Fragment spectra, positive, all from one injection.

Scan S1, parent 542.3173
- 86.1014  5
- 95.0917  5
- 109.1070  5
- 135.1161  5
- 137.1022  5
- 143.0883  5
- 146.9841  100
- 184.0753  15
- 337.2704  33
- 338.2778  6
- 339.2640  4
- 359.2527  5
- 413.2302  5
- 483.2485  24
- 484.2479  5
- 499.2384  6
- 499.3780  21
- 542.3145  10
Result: Likely the lipid LPC 18:2 (C26H50NO7P, [M+Na]+). Retention 377 s.
Peaks: 135.1161 C10H15+; 146.9841 C4H4O4P+; 184.0753 C12H10NO+; 337.2704 C19H38NaO3+; 483.2485 C23H41NaO7P+ (C3H9N lost); 484.2479 C22H40NNaO7P+ (C4H10 lost)

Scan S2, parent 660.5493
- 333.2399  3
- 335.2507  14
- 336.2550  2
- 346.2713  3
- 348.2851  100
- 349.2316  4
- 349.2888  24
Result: Ion formula probably C41H74NO5+. Retention 475 s.

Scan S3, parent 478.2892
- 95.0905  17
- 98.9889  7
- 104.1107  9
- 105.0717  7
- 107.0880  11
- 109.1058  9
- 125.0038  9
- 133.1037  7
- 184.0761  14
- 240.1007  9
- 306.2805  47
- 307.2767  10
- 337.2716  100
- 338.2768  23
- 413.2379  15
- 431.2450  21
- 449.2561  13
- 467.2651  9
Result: Composition C23H45NO7P+; not identified further. A better scan would help confirm this. Retention 380 s.

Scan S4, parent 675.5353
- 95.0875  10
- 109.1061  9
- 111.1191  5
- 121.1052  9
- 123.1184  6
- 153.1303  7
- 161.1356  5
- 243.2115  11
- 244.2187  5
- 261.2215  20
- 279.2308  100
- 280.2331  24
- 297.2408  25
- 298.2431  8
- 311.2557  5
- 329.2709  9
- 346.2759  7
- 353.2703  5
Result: Tentatively the lipid SM 32:1;O2 (C37H75N2O6P, [M+H]+). A better scan would help confirm this. Retention 452 s.
Peaks: 243.2115 C18H27+; 261.2215 C18H29O+; 279.2308 C18H31O2+; 297.2408 C18H33O3+; 346.2759 C22H36NO2+

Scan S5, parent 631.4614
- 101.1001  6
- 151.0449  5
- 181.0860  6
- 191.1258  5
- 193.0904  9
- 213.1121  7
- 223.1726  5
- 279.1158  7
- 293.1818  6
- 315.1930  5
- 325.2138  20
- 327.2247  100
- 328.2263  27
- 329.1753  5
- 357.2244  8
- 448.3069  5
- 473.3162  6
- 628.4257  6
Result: Ion formula probably C40H64NaO4+. A better scan would help confirm this. Some main peaks are unassigned, so the spectrum may be mixed. Retention 532 s.

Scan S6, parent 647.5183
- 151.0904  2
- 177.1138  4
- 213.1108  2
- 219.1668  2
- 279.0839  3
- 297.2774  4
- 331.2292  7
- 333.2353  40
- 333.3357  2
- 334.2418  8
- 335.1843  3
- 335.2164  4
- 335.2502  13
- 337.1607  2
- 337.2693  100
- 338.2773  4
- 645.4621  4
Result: Ion formula probably C38H72NaO6+. A better scan would help confirm this. Retention 511 s.
Peaks: 297.2774 C19H37O2+; 331.2292 C21H31O3+; 337.2693 C19H38NaO3+

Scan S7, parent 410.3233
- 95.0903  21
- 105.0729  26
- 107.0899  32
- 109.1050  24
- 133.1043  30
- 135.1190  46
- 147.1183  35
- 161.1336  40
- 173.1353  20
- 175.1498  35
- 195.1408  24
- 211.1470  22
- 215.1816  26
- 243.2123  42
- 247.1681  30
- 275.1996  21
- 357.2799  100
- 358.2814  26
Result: Composition C24H44NO4+; not identified further. A better scan would help confirm this. Some main peaks are unassigned, so the spectrum may be mixed. Retention 376 s.

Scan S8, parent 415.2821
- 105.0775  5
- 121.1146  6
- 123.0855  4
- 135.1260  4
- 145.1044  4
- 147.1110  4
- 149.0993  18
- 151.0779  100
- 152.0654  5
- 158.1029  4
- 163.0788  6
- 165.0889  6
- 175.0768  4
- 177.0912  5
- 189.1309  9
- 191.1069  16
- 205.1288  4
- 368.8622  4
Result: Ion formula probably C26H39O4+. A better scan would help confirm this. Some main peaks are unassigned, so the spectrum may be mixed. Retention 495 s.

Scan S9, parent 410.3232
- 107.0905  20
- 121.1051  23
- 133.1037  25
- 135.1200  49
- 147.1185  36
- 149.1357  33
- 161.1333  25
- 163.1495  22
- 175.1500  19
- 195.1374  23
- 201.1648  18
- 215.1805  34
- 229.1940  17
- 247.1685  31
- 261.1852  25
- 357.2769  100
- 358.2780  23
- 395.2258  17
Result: Composition C24H44NO4+; not identified further. A better scan would help confirm this. Some main peaks are unassigned, so the spectrum may be mixed. Retention 371 s.

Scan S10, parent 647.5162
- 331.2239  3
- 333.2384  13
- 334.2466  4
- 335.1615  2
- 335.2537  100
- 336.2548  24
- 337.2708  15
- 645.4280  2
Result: Ion formula probably C38H72NaO6+. A better scan would help confirm this. Retention 516 s.
Peaks: 333.2384 C19H34NaO3+; 335.2537 C19H36NaO3+; 337.2708 C19H38NaO3+

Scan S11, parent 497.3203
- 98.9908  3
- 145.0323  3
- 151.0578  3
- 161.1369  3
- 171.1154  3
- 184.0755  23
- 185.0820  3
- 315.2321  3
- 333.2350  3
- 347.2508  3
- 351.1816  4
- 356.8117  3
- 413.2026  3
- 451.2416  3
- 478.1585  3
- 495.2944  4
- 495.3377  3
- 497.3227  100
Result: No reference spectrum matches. No formula scored well. Retention 418 s.

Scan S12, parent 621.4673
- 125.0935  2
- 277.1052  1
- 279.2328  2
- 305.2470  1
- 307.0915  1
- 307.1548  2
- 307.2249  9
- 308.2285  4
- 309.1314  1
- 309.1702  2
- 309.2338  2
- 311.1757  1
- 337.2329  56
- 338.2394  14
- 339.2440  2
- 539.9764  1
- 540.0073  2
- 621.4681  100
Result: Ion formula probably C35H66NaO7+. Retention 508 s.
Peaks: 337.2329 C18H34NaO4+; 621.4681 precursor

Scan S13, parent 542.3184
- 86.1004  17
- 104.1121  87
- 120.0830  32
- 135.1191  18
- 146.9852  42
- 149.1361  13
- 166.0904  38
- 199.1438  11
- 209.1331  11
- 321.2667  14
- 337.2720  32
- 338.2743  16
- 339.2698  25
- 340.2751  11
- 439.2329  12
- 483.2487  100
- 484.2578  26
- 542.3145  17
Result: Tentatively the lipid LPC 18:2 (C26H50NO7P, [M+Na]+). Retention 389 s.
Peaks: 146.9852 C4H4O4P+; 209.1331 C16H17+; 339.2698 C24H35O+; 483.2487 C23H41NaO7P+ (C3H9N lost)

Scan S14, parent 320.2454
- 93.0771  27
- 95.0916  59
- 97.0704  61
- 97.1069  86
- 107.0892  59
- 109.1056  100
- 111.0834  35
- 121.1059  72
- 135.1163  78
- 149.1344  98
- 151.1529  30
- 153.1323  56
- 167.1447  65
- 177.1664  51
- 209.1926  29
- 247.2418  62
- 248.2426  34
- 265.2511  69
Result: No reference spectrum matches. No formula scored well. Retention 446 s.

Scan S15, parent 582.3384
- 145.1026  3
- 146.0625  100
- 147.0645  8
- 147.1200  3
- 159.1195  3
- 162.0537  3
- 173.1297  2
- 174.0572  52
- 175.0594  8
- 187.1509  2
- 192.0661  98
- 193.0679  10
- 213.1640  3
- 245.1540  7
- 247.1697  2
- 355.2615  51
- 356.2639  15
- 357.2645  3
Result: Composition C34H48NO7+; not identified further. A better scan would help confirm this. Retention 378 s.

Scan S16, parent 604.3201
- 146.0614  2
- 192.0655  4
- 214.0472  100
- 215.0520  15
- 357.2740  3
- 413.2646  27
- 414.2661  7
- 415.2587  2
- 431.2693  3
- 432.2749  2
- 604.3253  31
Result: Ion formula probably C34H47NNaO7+. Retention 380 s.
Peaks: 192.0655 C10H10NO3+; 214.0472 C10H9NNaO3+; 413.2646 C24H38NaO4+; 604.3253 precursor
Structure candidates for C34H47NO7 [M+Na]+, most likely first: CC(CCC(=O)O)C1CCC2C3C(O)CC4CC(OC(=O)CC5C(=O)Nc6ccccc65)CCC4(C)C3CC(O)C12C (in silico): 23%; other: 77%

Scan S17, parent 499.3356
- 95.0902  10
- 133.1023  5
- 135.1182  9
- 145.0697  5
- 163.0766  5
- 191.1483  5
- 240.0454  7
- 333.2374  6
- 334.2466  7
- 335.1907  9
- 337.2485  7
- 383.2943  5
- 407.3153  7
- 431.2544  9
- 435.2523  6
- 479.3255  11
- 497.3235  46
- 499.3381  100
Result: Ion formula probably C24H52O8P+. The call may need more than this one scan. Retention 378 s.

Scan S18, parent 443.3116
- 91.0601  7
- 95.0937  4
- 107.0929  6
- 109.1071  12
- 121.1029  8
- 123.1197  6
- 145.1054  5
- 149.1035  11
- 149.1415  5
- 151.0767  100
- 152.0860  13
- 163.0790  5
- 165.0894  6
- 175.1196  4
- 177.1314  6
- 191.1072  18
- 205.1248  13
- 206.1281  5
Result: Ion formula probably C28H43O4+. Likely class: Prenol lipids. Retention 485 s.
Peaks: 151.0767 C9H11O2+; 191.1072 C12H15O2+
Structure candidates for C28H42O4 [M+H]+, most likely first: CC(=CCCC1(C)CCc2c(C)c(O)cc(C)c2O1)CCC=C(C)CCCC(C)C(=O)O: 14%; Maesol, COc1cc(CCCCCCCCCCCCc2cc(O)c(C)c(OC)c2)cc(O)c1C: 5%; other: 81%

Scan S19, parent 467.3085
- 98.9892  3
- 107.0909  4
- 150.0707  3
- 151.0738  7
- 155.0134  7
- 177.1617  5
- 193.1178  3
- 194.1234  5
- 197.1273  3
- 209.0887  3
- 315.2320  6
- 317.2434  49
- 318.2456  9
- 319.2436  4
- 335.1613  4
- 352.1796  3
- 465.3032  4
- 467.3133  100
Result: Ion formula probably C23H48O7P+. A better scan would help confirm this. Retention 439 s.

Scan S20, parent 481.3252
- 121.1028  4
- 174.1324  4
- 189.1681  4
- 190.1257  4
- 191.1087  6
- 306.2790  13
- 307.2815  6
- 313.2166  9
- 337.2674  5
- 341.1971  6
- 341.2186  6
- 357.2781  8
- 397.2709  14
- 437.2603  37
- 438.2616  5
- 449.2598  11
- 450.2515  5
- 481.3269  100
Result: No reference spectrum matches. No formula scored well. Retention 373 s.

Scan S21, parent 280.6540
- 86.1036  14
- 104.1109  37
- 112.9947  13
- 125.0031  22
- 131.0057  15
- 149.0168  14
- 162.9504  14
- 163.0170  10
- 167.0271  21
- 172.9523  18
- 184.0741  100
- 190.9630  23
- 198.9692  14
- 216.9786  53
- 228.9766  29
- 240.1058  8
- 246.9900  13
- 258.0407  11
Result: Likely inorganic or metal-containing ion. A better scan would help confirm this. Retention 405 s.

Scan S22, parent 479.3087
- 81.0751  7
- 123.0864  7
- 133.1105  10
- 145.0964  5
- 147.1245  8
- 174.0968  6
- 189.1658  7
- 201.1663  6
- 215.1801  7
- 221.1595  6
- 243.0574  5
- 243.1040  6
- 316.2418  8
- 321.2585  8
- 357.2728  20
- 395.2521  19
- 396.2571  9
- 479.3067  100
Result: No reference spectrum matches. No formula scored well. Low-mass fragments fit 147.1245 C5H15N4O+, 145.0964 C6H13N2O2+. Retention 467 s.

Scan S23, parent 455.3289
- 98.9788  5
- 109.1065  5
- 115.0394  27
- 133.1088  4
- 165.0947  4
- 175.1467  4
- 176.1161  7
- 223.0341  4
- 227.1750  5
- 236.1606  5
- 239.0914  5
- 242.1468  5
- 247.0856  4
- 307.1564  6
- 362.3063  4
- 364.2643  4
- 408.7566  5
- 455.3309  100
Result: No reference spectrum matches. No formula scored well. Low-mass fragments fit 115.0394 C5H7O3+. Retention 440 s.

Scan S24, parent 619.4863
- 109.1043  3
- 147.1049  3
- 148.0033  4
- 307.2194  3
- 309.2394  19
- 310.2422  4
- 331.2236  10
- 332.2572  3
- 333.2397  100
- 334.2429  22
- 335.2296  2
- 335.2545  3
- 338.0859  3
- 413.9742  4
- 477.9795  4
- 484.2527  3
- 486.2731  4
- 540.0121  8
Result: Ion formula probably C36H68NaO6+. A better scan would help confirm this. Retention 469 s.
Peaks: 309.2394 C17H34NaO3+; 331.2236 C19H32NaO3+; 333.2397 C19H34NaO3+

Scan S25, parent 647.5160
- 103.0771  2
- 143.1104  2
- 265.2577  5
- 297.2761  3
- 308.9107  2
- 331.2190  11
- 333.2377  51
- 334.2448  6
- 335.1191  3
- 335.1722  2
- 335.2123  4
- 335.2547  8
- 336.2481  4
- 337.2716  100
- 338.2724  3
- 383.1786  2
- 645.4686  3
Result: Ion formula probably C38H72NaO6+. A better scan would help confirm this. Retention 510 s.
Peaks: 335.2547 C19H36NaO3+

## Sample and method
Organism or sample type: Mus musculus
Instrument: maXis 4G
Extract: methanol-water (7:3)
Material: feces
Time: time point 2
Treatment: glycocholic acid gavage
Dataset: Bile acids gavage experiment
